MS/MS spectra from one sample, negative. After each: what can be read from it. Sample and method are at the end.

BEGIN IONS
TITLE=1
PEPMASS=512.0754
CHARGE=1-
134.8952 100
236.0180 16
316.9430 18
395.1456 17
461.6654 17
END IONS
Reads as inorganic or metal-containing ion. Confidence 0.65. It comes off at 6.1 min. Collision energy 30.

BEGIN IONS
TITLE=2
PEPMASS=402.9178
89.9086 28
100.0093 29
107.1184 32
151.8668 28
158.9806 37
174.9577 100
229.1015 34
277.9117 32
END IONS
Reads as inorganic or metal-containing ion. Confidence 0.65. It comes off at 3.9 min. Collision energy 30.

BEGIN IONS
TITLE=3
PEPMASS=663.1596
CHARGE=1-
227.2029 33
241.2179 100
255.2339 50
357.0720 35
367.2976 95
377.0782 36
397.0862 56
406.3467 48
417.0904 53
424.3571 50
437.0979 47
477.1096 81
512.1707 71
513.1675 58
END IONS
No formula scored well. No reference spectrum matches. It comes off at 6.5 min. Collision energy 30.

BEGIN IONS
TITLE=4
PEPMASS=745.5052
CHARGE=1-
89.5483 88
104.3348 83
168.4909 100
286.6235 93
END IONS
The ion is C40H74O10P-. A better scan would help confirm this. Much of the strong signal is not assigned to this ion. It comes off at 7.5 min. Collision energy 30.

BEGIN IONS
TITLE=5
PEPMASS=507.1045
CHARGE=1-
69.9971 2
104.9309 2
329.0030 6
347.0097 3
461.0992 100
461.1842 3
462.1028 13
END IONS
Mass differences fit CH2O2 to 461.0992. Ranked ion formulas (unconfirmed): C26H18ClF2N4O3- (79% of fragment height). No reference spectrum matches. It comes off at 6.4 min. Collision energy 30.

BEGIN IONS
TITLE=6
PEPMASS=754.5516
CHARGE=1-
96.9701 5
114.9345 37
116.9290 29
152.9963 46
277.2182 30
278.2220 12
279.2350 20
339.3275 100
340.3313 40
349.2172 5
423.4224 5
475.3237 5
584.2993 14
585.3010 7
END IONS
Lipid PA 40:3 (C43H79O8P, [M-H]-); chains and positions are not fixed. The selected precursor is its M+1 isotope peak. Confidence 0.92. It comes off at 7.2 min. Collision energy 30.

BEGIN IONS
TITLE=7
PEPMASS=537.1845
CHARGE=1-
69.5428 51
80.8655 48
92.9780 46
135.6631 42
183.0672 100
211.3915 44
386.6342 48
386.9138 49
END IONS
Ion formula probably C22H33O15-. Much of the strong signal is not assigned to this ion. It comes off at 3.6 min. Collision energy 30.

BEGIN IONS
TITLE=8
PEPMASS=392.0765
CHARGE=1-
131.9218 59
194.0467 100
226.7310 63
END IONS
The ion is C15H19ClNO9-. This ion alone may not settle the call. Much of the strong signal is not assigned to this ion. It comes off at 3.6 min. Collision energy 30.

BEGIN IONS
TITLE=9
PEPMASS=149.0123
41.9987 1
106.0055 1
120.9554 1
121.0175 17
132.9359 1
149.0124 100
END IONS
Mass differences fit CO to 121.0175. Ranked ion formulas (unconfirmed): C4H6ClN2O2- (61% of fragment height). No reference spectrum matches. It comes off at 4.4 min. Collision energy 30.

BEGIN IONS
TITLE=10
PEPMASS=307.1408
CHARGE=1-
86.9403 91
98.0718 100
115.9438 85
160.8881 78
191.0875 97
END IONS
Ion formula probably C13H23O8-. Much of the strong signal is not assigned to this ion. It comes off at 4.0 min. Collision energy 30.

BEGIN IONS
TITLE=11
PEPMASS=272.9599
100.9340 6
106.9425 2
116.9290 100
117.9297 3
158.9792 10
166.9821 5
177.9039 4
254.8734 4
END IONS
Reads as inorganic or metal-containing ion. Confidence 0.80. The spectrum may be mixed. It comes off at 4.6 min. Collision energy 30.

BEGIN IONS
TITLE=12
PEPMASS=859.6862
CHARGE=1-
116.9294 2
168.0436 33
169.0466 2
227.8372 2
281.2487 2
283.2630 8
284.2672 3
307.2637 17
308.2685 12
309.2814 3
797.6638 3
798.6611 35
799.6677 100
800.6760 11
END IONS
Ion formula probably C48H94N2O8P-. The selected precursor is its M+2 isotope peak. It comes off at 6.0 min. Collision energy 30.

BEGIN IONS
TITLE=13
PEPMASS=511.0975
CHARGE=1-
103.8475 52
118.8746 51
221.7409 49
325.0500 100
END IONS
Reads as inorganic or metal-containing ion. Confidence 0.65. It comes off at 5.7 min. Collision energy 30.

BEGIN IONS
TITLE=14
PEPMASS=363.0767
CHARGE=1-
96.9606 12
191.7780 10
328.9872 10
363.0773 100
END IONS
Ion formula probably C14H19O9S-. It comes off at 3.9 min. Collision energy 30.

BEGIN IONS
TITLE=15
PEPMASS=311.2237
129.0929 10 C7H13O2-
139.1132 18 C9H15O-
157.0883 6 C8H13O3-
171.1032 92 C9H15O3-
181.1243 5 C11H17O2-
183.1037 7 C10H15O3-
185.1193 15 C10H17O3-
197.1194 16 C11H17O3-
199.1353 9 C11H19O3-
201.1142 16 C10H17O4-
211.1346 33 C12H19O3-
275.2036 11 C18H27O2- (2 H2O lost)
293.2137 53 C18H29O3- (H2O lost)
311.2239 100 C18H31O4- precursor
END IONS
Likely formula C18H32O4 ([M-H]-, ion C18H31O4-). Confidence 0.97. It comes off at 5.4 min. Collision energy 30.
Candidates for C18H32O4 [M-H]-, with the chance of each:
  CCCCCC1OC1CC1OC1CCCCCCCC(=O)O 0.18
  something else 0.82

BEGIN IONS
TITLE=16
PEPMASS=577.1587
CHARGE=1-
120.0142 22
121.9528 20
132.9869 25
293.0475 100 C17H9O5-
413.0900 43 C21H17O9-
451.1342 26
460.3088 26
END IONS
[M-H]- of C27H30O14; a weak lead is Vitexin-2''-O-rhamnoside, CC1OC(OC2C(c3c(O)cc(O)c4c(=O)cc(-c5ccc(O)cc5)oc34)OC(CO)C(O)C2O)C(O)C(O)C1O or something close to it. Likely class: Flavonoids. Confidence 0.61. It comes off at 3.8 min. Collision energy 30.
Candidates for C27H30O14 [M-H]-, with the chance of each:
  Vitexin-2''-O-rhamnoside, CC1OC(OC2C(c3c(O)cc(O)c4c(=O)cc(-c5ccc(O)cc5)oc34)OC(CO)C(O)C2O)C(O)C(O)C1O 0.61
  isovitexin 2''-O-rhamnoside, CC1OC(OC2C(c3c(O)cc4oc(-c5ccc(O)cc5)cc(=O)c4c3O)OC(CO)C(O)C2O)C(O)C(O)C1O 0.03
  something else 0.36

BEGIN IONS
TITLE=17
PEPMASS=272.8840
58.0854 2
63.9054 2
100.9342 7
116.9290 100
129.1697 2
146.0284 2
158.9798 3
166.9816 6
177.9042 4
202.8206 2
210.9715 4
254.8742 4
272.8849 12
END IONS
Reads as inorganic or metal-containing ion. Confidence 0.80. The spectrum may be mixed. It comes off at 5.3 min. Collision energy 30.

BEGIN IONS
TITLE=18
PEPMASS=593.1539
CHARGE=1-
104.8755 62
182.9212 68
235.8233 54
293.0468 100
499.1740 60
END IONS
Likely Vitexin 2''-O-glucoside, O=c1cc(-c2ccc(O)cc2)oc2c(C3OC(CO)C(O)C(O)C3OC3OC(CO)C(O)C(O)C3O)c(O)cc(O)c12 or a close isomer (C27H30O15, [M-H]-). Much of the strong signal is not assigned to this ion. It comes off at 3.8 min. Collision energy 30.

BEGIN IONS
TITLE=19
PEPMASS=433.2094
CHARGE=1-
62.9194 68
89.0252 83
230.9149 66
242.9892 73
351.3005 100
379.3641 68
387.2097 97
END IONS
Ion formula probably C20H33O10-. Much of the strong signal is not assigned to this ion. It comes off at 3.9 min. Collision energy 30.

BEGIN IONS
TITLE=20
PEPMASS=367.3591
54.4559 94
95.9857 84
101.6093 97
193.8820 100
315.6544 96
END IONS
Ion formula probably C24H47O2-. A better scan would help confirm this. Much of the strong signal is not assigned to this ion. It comes off at 7.5 min. Collision energy 30.

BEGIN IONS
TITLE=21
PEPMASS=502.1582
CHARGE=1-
86.0549 12
97.9558 12
194.0465 100 C9H8NO4-
229.7552 13
311.1723 12
382.1174 24
502.1596 47 C21H28NO13- precursor
END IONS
Ion formula probably C21H28NO13-. Confidence 0.77. It comes off at 3.6 min. Collision energy 30.
Candidates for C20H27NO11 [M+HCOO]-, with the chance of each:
  amygdalin, N#CC(OC1OC(COC2OC(CO)C(O)C(O)C2O)C(O)C(O)C1O)c1ccccc1 0.10
  something else 0.90

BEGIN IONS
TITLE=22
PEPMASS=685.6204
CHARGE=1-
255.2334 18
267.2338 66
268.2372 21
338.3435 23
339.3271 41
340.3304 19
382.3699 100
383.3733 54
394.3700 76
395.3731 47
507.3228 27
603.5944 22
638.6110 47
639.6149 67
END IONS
The ion is C41H82NO6-. Likely class: Sphingolipids. The selected precursor is its M+1 isotope peak. Confidence 0.98. It comes off at 7.4 min. Collision energy 30.

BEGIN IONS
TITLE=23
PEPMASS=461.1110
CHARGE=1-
183.8547 8
218.0565 8
341.0668 100 C18H13O7-
371.0774 45 C19H15O8- (C3H6O3 lost)
461.1102 12 C22H21O11- precursor
END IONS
Likely Isoscoparin, COc1cc(-c2cc(=O)c3c(O)c(C4OC(CO)C(O)C(O)C4O)c(O)cc3o2)ccc1O or a close isomer (C22H22O11, [M-H]-). Likely class: Flavonoids. Confidence 0.81. It comes off at 4.0 min. Collision energy 30.
Candidates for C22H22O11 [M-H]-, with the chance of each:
  Isoscoparin, COc1cc(-c2cc(=O)c3c(O)c(C4OC(CO)C(O)C(O)C4O)c(O)cc3o2)ccc1O 0.40
  Swertiajaponin, COc1cc2oc(-c3ccc(O)c(O)c3)cc(=O)c2c(O)c1C1OC(CO)C(O)C(O)C1O 0.08
  something else 0.52

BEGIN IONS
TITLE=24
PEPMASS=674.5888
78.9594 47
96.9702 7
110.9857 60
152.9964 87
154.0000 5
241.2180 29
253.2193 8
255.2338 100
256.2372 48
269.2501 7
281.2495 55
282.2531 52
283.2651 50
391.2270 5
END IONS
Ranked ion formulas (unconfirmed): C40H81ClNO4- (64% of fragment height). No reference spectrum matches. The spectrum may be mixed. It comes off at 6.9 min. Collision energy 30.

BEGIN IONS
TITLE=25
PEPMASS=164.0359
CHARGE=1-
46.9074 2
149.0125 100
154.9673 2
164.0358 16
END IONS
Likely formula C8H7NO3 ([M-H]-, ion C8H6NO3-). Confidence 0.89. It comes off at 4.4 min. Collision energy 30.
Candidates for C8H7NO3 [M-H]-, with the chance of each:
  Coixol, COc1ccc2nc(O)oc2c1 0.40
  5-methoxy-3H-1,3-benzoxazol-2-one, COc1ccc2oc(=O)[nH]c2c1 0.04
  something else 0.56

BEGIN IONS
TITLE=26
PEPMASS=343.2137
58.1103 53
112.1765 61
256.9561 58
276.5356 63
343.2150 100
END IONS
The ion is C18H31O6-. A better scan would help confirm this. Much of the strong signal is not assigned to this ion. It comes off at 3.6 min. Collision energy 30.

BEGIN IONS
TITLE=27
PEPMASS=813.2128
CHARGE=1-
141.1201 14
184.9996 12
311.0994 17 C11H19O10-
324.0656 29 C18H12O6-•
339.0883 26 C19H15O6-
357.0975 17
383.0790 100 C20H15O8-
404.7839 13
734.3519 14
735.4882 14
749.1972 25 C34H37O19- (CH2O2 + H2O lost)
END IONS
Ion formula probably C35H41O22-. Confidence 0.74. It comes off at 3.9 min. Collision energy 30.

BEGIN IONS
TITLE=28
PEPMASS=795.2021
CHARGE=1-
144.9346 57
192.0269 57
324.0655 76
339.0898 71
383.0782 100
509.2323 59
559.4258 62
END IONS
Ion formula probably C35H39O21-. This ion alone may not settle the call. It comes off at 3.9 min. Collision energy 30.

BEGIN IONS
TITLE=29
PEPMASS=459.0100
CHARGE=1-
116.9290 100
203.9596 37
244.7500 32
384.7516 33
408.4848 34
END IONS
Reads as inorganic or metal-containing ion. Confidence 0.65. It comes off at 5.2 min. Collision energy 30.

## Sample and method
Acquired on: Thermo Orbitrap Exploris 120
Study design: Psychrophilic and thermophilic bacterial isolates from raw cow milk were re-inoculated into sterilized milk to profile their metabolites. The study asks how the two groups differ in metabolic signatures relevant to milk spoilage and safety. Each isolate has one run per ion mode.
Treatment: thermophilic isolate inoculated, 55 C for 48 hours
Material: sterilized milk culture
Strain: isolate BR2
Group: thermophile
Method: negative ion mode
Dataset: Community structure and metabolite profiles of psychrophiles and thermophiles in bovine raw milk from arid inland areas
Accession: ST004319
